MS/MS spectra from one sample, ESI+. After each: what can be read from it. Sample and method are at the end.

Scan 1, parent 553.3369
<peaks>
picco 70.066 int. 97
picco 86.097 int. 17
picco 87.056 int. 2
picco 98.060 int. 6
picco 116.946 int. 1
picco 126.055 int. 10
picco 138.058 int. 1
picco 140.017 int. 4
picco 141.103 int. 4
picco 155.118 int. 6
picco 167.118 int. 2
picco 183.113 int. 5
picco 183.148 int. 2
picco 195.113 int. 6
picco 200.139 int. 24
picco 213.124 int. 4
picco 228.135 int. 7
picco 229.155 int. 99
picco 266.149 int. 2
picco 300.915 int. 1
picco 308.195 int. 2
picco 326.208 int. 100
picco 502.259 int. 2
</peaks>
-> Low-mass fragments fit 155.118 C8H15N2O+, 126.055 C6H8NO2+, 98.060 C5H8NO+, 86.097 C5H12N+. Retention 129 s.

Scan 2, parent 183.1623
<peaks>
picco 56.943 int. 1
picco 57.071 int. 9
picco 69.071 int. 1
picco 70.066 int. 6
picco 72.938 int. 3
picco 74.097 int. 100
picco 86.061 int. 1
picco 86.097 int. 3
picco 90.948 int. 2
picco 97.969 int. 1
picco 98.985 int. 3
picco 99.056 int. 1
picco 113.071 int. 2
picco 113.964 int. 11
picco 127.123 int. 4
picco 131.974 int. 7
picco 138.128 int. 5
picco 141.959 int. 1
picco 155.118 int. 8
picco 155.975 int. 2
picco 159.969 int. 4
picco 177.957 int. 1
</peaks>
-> Low-mass fragments fit 138.128 C9H16N+. Retention 132 s.

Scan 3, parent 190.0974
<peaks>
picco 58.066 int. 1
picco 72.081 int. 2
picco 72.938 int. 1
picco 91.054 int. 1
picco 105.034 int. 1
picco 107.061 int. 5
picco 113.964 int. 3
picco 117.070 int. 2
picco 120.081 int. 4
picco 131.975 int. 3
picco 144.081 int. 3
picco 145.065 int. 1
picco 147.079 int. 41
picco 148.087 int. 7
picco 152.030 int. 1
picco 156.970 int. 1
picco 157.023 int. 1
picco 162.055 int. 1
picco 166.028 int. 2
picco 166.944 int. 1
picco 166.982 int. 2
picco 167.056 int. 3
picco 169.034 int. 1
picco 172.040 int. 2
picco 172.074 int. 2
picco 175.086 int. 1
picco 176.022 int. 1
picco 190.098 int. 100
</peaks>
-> C10H12N3O+; most likely C10H11N3O as [M+H]+. No structure assigned. Retention 132 s.
Peak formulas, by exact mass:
  107.061 C6H7N2+ (loss of C4H5NO)
  117.070 C9H9+ (loss of CH3N3O)
  120.081 C8H10N+ (loss of C2H2N2O)
  147.079 C8H9N3+•
  148.087 C8H10N3+ (loss of C2H2O)
  190.098 C10H12N3O+ precursor

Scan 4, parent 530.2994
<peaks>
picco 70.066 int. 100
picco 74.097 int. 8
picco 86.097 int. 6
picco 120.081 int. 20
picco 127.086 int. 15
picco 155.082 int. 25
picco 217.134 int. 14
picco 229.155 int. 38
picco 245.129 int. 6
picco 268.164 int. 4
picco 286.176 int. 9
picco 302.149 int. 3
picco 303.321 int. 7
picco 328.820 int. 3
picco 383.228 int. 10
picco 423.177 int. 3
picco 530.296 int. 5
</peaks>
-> Tentatively CCC(C)C(NC(=O)C1CCCN1C(=O)CNC(=O)C1CCCN1C(=O)C(N)Cc1ccccc1)C(=O)O or a related isomer (C27H39N5O6, [M+H]+). Retention 134 s.
Ranked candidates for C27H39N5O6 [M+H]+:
  CCC(C)C(NC(=O)C1CCCN1C(=O)CNC(=O)C1CCCN1C(=O)C(N)Cc1ccccc1)C(=O)O 0.40
  CC(C)CC(NC(=O)C1CCCN1C(=O)CNC(=O)C1CCCN1C(=O)C(N)Cc1ccccc1)C(=O)O (in silico) 0.04
  other 0.56
Peak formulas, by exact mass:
  70.066 C4H8N+
  74.097 C4H12N+
  86.097 C5H12N+
  120.081 C8H10N+
  127.086 C6H11N2O+
  155.082 C7H11N2O2+
  217.134 C13H17N2O+
  229.155 C11H21N2O3+
  245.129 C14H17N2O2+
  286.176 C13H24N3O4+
  530.296 C27H40N5O6+ precursor

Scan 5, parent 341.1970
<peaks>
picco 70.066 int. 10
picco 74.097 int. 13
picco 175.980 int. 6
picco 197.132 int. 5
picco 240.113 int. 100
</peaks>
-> Best ion formula, uncertain: C19H25N4O2+. Another ion of the same compound would help confirm this. Retention 140 s.
Peak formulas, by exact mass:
  70.066 C4H8N+
  74.097 C4H12N+
  240.113 C14H14N3O+

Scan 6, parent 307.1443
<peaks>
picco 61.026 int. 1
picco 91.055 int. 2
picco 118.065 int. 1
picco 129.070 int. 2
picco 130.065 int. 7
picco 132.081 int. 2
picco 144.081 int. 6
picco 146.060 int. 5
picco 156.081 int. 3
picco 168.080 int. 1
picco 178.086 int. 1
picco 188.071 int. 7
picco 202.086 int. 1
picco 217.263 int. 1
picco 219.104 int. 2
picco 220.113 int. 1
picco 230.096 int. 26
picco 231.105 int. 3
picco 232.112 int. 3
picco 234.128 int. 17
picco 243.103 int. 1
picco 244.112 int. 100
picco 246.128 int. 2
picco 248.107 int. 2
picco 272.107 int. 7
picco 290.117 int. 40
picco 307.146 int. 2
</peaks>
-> [M+H]+ of C19H18N2O2, probably O=C(O)C1Cc2c([nH]c3ccccc23)C(Cc2ccccc2)N1. Retention 145 s.
Ranked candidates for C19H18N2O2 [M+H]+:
  O=C(O)C1Cc2c([nH]c3ccccc23)C(Cc2ccccc2)N1 0.70
  other 0.30
Peak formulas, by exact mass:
  130.065 C9H8N+ indolylmethyl (quinolinium)
  144.081 C10H10N+
  146.060 C9H8NO+
  188.071 C11H10NO2+
  230.096 C17H12N+ (loss of C2H7NO2)
  234.128 C17H16N+ (loss of C2H3NO2)
  244.112 C18H14N+ (loss of CH5NO2)
  272.107 C19H14NO+ (loss of H2O + NH3)
  290.117 C19H16NO2+ (loss of NH3)
  307.146 C19H19N2O2+ precursor

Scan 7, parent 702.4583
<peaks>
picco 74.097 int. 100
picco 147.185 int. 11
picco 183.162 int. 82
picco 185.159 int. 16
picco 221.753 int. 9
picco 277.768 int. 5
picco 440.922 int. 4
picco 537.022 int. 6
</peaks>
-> Low-mass fragments fit 74.097 C4H12N+. Tentative formulas, best first: C40H64NO9+ (score 0.36, explains 52%). Retention 148 s.

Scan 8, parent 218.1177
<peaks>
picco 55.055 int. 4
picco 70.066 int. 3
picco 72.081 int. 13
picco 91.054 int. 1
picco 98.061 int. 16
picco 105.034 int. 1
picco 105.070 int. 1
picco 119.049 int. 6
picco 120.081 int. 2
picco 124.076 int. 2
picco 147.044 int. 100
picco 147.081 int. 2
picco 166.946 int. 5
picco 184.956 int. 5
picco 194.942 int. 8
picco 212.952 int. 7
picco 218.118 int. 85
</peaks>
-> [M+H]+ of C13H15NO2; best candidate, uncertain: 3-(4-hydroxyphenyl)-1-pyrrolidin-1-ylprop-2-en-1-one, O=C(C=Cc1ccc(O)cc1)N1CCCC1. Retention 148 s.
Ranked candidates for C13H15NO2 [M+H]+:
  3-(4-hydroxyphenyl)-1-pyrrolidin-1-ylprop-2-en-1-one, O=C(C=Cc1ccc(O)cc1)N1CCCC1 0.64
  other 0.36
Peak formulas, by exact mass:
  72.081 C4H10N+
  98.061 C5H8NO+
  119.049 C8H7O+ (loss of C5H9NO)
  147.044 C9H7O2+ (loss of C4H9N)
  218.118 C13H16NO2+ precursor

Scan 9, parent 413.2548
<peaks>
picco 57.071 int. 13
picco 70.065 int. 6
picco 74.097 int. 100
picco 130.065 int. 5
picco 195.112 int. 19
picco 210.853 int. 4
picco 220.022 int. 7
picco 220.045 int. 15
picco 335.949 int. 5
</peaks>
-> Low-mass fragments fit 130.065 C9H8N+, 70.065 C4H8N+. Retention 149 s.

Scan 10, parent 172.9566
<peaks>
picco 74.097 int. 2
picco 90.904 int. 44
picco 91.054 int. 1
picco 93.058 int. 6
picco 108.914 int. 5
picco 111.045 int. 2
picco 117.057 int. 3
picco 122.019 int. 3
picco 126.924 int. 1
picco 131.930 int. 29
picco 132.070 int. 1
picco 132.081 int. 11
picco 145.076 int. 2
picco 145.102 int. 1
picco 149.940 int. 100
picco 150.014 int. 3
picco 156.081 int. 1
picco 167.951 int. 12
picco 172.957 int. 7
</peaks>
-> Reads as inorganic or metal-containing ion. Retention 150 s.

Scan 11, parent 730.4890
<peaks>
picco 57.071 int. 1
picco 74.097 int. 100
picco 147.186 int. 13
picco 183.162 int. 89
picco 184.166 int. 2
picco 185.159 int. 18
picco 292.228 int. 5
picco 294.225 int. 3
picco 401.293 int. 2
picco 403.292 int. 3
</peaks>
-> Tentative formulas, best first: C42H68NO9+ (score 0.51, explains 63%). Top candidate: [M+H]+ of C42H67NO9. Under C42H68NO9+: assigned ions: 292.228 C18H30NO2+, 74.097 C4H12N+. Retention 151 s.

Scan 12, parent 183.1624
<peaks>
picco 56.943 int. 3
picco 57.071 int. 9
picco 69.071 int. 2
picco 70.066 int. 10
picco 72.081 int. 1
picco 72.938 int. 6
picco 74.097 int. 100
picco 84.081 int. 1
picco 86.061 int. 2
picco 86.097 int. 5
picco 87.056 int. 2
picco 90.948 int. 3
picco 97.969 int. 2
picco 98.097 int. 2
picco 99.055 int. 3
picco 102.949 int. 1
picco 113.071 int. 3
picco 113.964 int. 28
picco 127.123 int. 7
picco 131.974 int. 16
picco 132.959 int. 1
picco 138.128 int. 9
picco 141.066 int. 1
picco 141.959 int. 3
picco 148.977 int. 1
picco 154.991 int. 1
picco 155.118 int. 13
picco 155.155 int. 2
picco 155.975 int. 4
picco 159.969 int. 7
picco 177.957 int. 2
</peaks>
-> Low-mass fragments fit 138.128 C9H16N+, 127.123 C7H15N2+. Retention 151 s.

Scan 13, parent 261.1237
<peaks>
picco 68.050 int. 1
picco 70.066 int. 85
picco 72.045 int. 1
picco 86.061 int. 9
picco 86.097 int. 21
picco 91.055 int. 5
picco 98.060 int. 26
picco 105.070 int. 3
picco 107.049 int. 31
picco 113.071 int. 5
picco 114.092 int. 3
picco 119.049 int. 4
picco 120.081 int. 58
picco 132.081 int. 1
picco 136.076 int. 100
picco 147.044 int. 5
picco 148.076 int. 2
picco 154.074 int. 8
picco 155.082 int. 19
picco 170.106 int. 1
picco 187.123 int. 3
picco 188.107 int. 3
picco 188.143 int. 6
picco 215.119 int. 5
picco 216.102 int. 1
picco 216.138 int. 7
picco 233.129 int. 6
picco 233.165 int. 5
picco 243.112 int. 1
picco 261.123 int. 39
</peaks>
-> [M+H]+ of C14H16N2O3; probably cyclo(tyrosyl-prolyl), O=C1NC(Cc2ccc(O)cc2)C(=O)N2CCCC12 or a near isomer. Retention 152 s.
Ranked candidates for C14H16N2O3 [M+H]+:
  cyclo(tyrosyl-prolyl), O=C1NC(Cc2ccc(O)cc2)C(=O)N2CCCC12 0.90
  O=C1NC2CCCN(C2=O)C1Cc1ccc(O)cc1 0.06
  other 0.04
Peak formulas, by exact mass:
  70.066 C4H8N+
  86.061 C4H8NO+
  86.097 C5H12N+
  91.055 C7H7+
  98.060 C5H8NO+
  107.049 C7H7O+
  113.071 C5H9N2O+
  120.081 C8H10N+
  136.076 C8H10NO+
  147.044 C9H7O2+
  155.082 C7H11N2O2+
  215.119 C13H15N2O+ (loss of CH2O2)
  233.129 C13H17N2O2+ (loss of CO)
  261.123 C14H17N2O3+ precursor

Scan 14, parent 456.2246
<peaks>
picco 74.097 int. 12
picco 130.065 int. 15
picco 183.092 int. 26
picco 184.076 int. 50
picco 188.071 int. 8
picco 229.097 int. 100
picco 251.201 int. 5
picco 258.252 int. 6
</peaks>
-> Low-mass fragments fit 130.065 C9H8N+. Retention 156 s.

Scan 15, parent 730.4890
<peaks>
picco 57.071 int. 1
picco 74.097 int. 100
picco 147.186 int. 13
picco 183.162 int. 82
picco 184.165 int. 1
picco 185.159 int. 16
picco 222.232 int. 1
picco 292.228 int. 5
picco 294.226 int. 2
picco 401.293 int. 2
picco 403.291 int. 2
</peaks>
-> Tentative formulas, best first: C42H68NO9+ (score 0.52, explains 62%). Top candidate: [M+H]+ of C42H67NO9. Under C42H68NO9+: fragment formulas: 292.228 C18H30NO2+, 74.097 C4H12N+. Retention 156 s.

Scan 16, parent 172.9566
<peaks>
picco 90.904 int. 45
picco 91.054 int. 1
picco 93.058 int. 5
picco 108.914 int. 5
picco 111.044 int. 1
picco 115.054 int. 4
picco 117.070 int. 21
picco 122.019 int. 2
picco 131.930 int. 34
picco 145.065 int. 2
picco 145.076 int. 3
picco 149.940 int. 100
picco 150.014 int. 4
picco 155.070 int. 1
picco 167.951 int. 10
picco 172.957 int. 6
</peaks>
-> Reads as inorganic or metal-containing ion. Retention 160 s.

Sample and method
Source: Bacillus subtilis
Study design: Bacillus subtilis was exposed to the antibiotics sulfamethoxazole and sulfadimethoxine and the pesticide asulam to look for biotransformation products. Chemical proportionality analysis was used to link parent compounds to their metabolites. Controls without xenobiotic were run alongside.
Treatment: sulfamethoxazole
Study: ChemProp2-Xenobiotic Metabolism
Tags: xenobiotic, sulfamethoxazole, sulfadimethoxine, asulam
